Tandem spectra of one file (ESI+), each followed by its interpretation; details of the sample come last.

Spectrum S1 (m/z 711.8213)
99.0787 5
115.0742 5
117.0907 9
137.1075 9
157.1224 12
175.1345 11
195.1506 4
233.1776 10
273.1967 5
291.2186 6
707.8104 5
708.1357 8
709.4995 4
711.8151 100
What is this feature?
Small ions: 157.1224 C9H17O2+, 137.1075 C8H13N2+. Elutes at 9.3 min.

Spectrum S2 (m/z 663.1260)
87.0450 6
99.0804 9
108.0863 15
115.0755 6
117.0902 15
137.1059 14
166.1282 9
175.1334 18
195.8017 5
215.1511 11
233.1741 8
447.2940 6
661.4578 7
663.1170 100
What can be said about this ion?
Small ions: 115.0755 C6H11O2+, 99.0804 C6H11O+. Elutes at 9.2 min.

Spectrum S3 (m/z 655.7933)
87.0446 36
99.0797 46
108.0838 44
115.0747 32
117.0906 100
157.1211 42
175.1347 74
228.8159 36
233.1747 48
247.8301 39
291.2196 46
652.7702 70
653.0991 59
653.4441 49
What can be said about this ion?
Small ions: 87.0446 C4H7O2+. Elutes at 9.2 min.

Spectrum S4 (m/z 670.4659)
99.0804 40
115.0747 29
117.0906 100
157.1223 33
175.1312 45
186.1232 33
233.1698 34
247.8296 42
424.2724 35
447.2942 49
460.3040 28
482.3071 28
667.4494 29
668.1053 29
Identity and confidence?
Small ions: 157.1223 C9H17O2+, 99.0804 C6H11O+. Elutes at 9.2 min.

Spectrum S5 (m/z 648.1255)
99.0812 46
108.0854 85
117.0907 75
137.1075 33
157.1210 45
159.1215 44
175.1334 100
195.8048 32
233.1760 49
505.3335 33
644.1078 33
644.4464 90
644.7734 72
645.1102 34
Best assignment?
Small ions: 137.1075 C8H13N2+, 99.0812 C6H11O+. Elutes at 9.2 min.

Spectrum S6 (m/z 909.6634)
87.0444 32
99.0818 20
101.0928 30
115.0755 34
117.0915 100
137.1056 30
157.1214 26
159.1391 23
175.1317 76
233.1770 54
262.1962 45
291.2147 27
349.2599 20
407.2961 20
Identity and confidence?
Small ions: 117.0915 C6H13O2+, 115.0755 C6H11O2+, 87.0444 C4H7O2+. Elutes at 9.2 min.

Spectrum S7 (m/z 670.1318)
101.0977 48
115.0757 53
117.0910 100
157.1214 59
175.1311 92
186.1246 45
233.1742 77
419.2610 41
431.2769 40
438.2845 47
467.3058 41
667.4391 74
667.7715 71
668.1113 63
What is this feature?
Small ions: 117.0910 C6H13O2+, 115.0757 C6H11O2+. Elutes at 9.2 min.

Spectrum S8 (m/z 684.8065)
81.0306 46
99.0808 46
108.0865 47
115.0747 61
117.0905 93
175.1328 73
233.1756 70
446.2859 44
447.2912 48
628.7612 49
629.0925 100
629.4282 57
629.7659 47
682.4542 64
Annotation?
Small ions: 99.0808 C6H11O+. Elutes at 9.2 min.
